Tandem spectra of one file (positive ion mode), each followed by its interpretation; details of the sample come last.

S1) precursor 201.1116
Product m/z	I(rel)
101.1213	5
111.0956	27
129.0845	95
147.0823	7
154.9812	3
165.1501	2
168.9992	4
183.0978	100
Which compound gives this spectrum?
Tentative composition C10H17O4+. A better scan would help confirm this. Much of the strong signal is not assigned to this ion. Elutes at 6.7 min.

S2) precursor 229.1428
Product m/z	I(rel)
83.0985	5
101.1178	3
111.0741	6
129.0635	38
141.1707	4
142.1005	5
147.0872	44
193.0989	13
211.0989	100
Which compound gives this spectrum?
Tentative composition C12H21O4+. A better scan would help confirm this. Much of the strong signal is not assigned to this ion. Elutes at 6.7 min.

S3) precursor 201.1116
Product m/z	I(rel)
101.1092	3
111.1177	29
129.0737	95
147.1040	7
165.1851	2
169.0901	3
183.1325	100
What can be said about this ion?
Tentative composition C10H17O4+. A better scan would help confirm this. Much of the strong signal is not assigned to this ion. Elutes at 6.7 min.

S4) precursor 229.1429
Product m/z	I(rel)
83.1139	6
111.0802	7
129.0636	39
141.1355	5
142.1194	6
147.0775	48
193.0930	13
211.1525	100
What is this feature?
Tentative composition C12H21O4+. A better scan would help confirm this. Much of the strong signal is not assigned to this ion. Elutes at 6.7 min.

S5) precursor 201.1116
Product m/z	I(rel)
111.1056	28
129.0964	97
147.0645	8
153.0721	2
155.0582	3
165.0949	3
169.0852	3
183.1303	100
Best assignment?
Tentative composition C10H17O4+. A better scan would help confirm this. Much of the strong signal is not assigned to this ion. Elutes at 6.7 min.

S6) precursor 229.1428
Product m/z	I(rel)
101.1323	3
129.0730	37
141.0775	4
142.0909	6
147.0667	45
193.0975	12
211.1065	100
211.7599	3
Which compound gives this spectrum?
Tentative composition C12H21O4+. A better scan would help confirm this. Much of the strong signal is not assigned to this ion. Elutes at 6.8 min.

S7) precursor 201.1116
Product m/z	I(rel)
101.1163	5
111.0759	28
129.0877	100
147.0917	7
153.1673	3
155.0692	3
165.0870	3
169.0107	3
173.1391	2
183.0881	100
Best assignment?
Tentative composition C10H17O4+. A better scan would help confirm this. Much of the strong signal is not assigned to this ion. Elutes at 6.8 min.

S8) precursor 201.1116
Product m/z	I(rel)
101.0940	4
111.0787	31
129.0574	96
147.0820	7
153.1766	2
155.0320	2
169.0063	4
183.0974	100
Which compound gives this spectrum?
Tentative composition C10H17O4+. A better scan would help confirm this. Much of the strong signal is not assigned to this ion. Elutes at 6.8 min.

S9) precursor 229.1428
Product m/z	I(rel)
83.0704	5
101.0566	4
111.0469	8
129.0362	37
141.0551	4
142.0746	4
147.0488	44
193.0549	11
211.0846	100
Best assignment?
Tentative composition C12H21O4+. A better scan would help confirm this. Much of the strong signal is not assigned to this ion. Elutes at 6.8 min.

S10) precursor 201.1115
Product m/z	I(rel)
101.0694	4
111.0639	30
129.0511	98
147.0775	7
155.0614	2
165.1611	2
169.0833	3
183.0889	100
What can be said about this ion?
Tentative composition C10H17O4+. A better scan would help confirm this. Much of the strong signal is not assigned to this ion. Elutes at 6.8 min.

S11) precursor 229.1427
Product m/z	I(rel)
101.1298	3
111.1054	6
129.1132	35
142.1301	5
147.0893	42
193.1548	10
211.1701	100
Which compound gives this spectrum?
Composition C12H21O4+; not identified further. A better scan would help confirm this. Much of the strong signal is not assigned to this ion. Elutes at 6.8 min.

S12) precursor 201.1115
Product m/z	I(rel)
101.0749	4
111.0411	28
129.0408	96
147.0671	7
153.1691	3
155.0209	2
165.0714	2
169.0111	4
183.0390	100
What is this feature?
Tentative composition C10H17O4+. A better scan would help confirm this. Much of the strong signal is not assigned to this ion. Elutes at 6.8 min.

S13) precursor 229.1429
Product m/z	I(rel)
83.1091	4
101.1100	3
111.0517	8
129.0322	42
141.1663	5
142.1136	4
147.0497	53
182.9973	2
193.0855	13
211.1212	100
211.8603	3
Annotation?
Tentative composition C12H21O4+. A better scan would help confirm this. Much of the strong signal is not assigned to this ion. Elutes at 6.9 min.

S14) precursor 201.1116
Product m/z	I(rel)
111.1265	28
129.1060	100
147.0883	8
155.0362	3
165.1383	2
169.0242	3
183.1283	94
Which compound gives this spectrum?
Tentative composition C10H17O4+. A better scan would help confirm this. Much of the strong signal is not assigned to this ion. Elutes at 6.9 min.

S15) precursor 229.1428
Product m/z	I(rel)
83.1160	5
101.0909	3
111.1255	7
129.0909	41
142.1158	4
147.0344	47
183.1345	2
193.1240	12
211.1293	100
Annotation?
Tentative composition C12H21O4+. Elutes at 6.9 min.

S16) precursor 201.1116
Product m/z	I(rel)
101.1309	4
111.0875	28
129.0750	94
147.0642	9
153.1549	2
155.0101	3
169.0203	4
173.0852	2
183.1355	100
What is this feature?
Tentative composition C10H17O4+. A better scan would help confirm this. Much of the strong signal is not assigned to this ion. Elutes at 6.9 min.

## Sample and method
Source: Homo sapiens
Acquired on: LTQ Orbitrap Velos (Thermo Scientific)
Preparation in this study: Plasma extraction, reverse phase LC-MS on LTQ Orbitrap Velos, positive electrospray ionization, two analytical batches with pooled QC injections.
Material: maternal plasma
Study: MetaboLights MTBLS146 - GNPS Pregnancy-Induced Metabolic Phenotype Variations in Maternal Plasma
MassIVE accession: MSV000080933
